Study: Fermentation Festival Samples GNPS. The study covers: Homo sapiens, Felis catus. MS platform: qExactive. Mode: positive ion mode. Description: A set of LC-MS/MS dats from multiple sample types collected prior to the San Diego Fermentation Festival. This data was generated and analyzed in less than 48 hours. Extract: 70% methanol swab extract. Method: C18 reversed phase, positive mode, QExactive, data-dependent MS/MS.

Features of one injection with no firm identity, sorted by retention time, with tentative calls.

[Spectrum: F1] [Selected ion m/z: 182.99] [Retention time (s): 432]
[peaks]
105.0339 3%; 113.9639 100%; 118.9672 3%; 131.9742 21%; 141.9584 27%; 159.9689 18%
Likely inorganic or metal-containing ion. Estimated probability 0.80.

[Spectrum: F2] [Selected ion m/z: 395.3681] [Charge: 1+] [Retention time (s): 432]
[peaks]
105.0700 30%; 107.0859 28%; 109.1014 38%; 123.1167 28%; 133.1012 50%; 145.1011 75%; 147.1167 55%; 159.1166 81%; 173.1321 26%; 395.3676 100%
Small ions: 173.1321 C13H17+, 159.1166 C12H15+, 147.1167 C11H15+, 145.1011 C11H13+, 133.1012 C10H13+, 123.1167 C9H15+, 109.1014 C8H13+, 107.0859 C8H11+, 105.0700 C8H9+.

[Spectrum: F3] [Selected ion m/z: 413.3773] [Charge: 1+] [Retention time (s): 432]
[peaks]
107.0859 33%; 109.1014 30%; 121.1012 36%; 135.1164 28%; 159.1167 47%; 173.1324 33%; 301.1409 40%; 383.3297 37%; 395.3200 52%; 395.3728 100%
Small ions: 173.1324 C13H17+, 159.1167 C12H15+, 135.1164 C10H15+, 109.1014 C8H13+, 107.0859 C8H11+.

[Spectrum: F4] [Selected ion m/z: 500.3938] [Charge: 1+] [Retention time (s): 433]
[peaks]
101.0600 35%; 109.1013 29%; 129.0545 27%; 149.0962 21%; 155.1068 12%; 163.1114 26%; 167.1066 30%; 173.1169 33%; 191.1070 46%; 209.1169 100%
Small ions: 163.1114 C11H15O+, 155.1068 C9H15O2+, 149.0962 C10H13O+, 129.0545 C6H9O3+, 109.1013 C8H13+, 101.0600 C5H9O2+.

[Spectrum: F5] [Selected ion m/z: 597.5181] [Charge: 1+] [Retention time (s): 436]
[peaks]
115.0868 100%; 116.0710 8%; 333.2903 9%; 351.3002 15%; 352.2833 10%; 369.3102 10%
Small ions: 116.0710 C5H10NO2+, 115.0868 C5H11N2O+.

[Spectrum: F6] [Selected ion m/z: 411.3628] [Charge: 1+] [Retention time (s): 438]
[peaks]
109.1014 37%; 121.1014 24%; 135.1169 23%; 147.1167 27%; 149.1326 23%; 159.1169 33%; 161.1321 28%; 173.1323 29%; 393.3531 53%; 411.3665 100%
Small ions: 173.1323 C13H17+, 161.1321 C12H17+, 159.1169 C12H15+, 149.1326 C11H17+, 147.1167 C11H15+, 135.1169 C10H15+, 109.1014 C8H13+.

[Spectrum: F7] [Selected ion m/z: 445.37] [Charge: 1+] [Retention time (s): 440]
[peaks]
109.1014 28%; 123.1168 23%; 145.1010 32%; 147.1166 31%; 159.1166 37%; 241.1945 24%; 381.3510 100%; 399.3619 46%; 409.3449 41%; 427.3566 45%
Small ions: 159.1166 C12H15+, 147.1166 C11H15+, 145.1010 C11H13+, 123.1168 C9H15+, 109.1014 C8H13+.

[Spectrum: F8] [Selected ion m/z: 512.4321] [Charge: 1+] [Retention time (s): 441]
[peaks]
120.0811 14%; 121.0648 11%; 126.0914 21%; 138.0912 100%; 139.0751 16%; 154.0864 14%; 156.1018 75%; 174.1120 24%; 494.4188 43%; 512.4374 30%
Small ions: 156.1018 C8H14NO2+, 154.0864 C8H12NO2+, 138.0912 C8H12NO+, 126.0914 C7H12NO+, 121.0648 C8H9O+, 120.0811 C8H10N+.

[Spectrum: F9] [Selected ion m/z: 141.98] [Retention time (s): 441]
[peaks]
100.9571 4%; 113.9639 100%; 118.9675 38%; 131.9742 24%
Likely inorganic or metal-containing ion. Estimated probability 0.80.

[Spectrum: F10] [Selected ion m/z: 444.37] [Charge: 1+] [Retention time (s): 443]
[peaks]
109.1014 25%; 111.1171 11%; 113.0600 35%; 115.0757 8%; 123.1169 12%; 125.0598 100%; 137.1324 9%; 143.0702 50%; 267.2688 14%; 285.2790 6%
Small ions: 143.0702 C7H11O3+, 137.1324 C10H17+, 125.0598 C7H9O2+, 123.1169 C9H15+, 115.0757 C6H11O2+, 113.0600 C6H9O2+, 111.1171 C8H15+, 109.1014 C8H13+.

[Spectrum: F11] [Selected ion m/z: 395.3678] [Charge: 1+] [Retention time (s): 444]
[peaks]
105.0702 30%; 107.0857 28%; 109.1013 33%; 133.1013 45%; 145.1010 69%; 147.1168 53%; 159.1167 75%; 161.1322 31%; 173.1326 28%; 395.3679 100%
Small ions: 173.1326 C13H17+, 161.1322 C12H17+, 159.1167 C12H15+, 147.1168 C11H15+, 145.1010 C11H13+, 133.1013 C10H13+, 109.1013 C8H13+, 107.0857 C8H11+, 105.0702 C8H9+.

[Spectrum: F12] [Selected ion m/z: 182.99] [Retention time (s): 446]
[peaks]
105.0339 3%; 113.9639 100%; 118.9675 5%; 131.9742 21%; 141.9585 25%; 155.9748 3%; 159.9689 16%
Likely inorganic or metal-containing ion. Estimated probability 0.80.

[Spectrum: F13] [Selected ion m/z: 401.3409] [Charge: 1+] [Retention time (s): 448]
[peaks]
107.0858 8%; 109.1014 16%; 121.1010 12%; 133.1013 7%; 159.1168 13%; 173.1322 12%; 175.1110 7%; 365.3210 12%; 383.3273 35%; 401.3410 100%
Small ions: 173.1322 C13H17+, 159.1168 C12H15+, 133.1013 C10H13+, 109.1014 C8H13+, 107.0858 C8H11+.

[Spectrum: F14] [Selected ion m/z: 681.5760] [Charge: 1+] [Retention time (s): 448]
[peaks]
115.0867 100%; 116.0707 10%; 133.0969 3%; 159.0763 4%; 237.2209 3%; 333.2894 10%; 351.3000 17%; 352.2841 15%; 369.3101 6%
Small ions: 116.0707 C5H10NO2+, 115.0867 C5H11N2O+.

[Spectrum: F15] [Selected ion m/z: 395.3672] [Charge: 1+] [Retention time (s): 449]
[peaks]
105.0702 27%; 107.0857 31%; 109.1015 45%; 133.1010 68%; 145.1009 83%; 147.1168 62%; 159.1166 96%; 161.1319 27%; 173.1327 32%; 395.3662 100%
Small ions: 173.1327 C13H17+, 161.1319 C12H17+, 159.1166 C12H15+, 147.1168 C11H15+, 145.1009 C11H13+, 133.1010 C10H13+, 109.1015 C8H13+, 107.0857 C8H11+, 105.0702 C8H9+.
